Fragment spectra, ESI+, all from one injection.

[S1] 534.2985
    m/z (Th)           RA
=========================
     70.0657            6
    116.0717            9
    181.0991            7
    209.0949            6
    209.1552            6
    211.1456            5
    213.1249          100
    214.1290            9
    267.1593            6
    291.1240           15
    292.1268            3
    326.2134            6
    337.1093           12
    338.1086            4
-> Likely formula C26H39N5O7 ([M+H]+, ion C26H40N5O7+). A better scan would help confirm this. (p = 0.85). tR 191 s.

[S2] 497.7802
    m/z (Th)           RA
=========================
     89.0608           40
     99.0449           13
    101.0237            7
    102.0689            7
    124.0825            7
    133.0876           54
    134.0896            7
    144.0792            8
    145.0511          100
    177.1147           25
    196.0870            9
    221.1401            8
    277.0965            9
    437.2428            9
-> Fragments with one fitting formula: 89.0608 C4H9O2+. Often a marker: 89.0608 (polyethylene glycol unit); isomers are possible. tR 241 s.

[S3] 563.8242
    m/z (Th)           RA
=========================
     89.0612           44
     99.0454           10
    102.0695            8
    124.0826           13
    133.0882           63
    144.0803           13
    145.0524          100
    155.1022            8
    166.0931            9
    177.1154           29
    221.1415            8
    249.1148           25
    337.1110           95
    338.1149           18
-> Fragments with one fitting formula: 89.0612 C4H9O2+. Often a marker: 89.0612 (polyethylene glycol unit); isomers are possible. tR 248 s.

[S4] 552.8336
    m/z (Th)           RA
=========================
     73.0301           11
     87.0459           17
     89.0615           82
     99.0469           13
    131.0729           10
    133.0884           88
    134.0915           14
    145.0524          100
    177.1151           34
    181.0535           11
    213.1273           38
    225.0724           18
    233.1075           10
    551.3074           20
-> Fragments with one fitting formula: 89.0615 C4H9O2+, 87.0459 C4H7O2+, 73.0301 C3H5O2+. Often a marker: 89.0615 (polyethylene glycol unit); isomers are possible. tR 249 s.

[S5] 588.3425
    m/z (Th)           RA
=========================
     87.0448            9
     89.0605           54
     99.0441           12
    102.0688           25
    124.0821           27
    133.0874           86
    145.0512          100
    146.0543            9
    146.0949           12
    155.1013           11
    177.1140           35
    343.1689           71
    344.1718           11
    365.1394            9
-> Fragments with one fitting formula: 89.0605 C4H9O2+, 87.0448 C4H7O2+. Often a marker: 89.0605 (polyethylene glycol unit); isomers are possible. tR 251 s.

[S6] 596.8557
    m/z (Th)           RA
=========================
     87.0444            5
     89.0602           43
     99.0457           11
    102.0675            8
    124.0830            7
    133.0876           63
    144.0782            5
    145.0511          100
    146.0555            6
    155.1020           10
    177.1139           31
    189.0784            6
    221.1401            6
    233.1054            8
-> Fragments with one fitting formula: 99.0457 C5H7O2+, 89.0602 C4H9O2+, 87.0444 C4H7O2+. Often a marker: 89.0602 (polyethylene glycol unit); isomers are possible. tR 252 s.

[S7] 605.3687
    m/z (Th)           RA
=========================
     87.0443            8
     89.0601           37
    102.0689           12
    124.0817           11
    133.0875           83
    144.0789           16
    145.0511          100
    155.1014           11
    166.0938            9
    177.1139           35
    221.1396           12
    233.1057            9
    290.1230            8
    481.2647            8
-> Fragments with one fitting formula: 89.0601 C4H9O2+, 87.0443 C4H7O2+. Often a marker: 89.0601 (polyethylene glycol unit); isomers are possible. tR 252 s.

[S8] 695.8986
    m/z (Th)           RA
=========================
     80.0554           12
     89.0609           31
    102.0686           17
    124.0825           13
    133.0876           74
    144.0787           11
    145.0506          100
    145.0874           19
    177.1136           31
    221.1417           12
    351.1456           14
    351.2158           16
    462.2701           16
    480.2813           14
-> Fragments with one fitting formula: 89.0609 C4H9O2+. Often a marker: 89.0609 (polyethylene glycol unit); isomers are possible. tR 260 s.

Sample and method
Organism: Homo sapiens
Instrument: maXis
Preparation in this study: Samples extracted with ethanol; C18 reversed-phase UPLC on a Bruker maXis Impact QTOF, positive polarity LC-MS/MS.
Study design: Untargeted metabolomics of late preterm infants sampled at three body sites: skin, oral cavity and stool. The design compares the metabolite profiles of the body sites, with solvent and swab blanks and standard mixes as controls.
Material: feces
Clinical group: healthy late preterm infant
Method: C18 RP-UPLC maXis Impact positive mode
MassIVE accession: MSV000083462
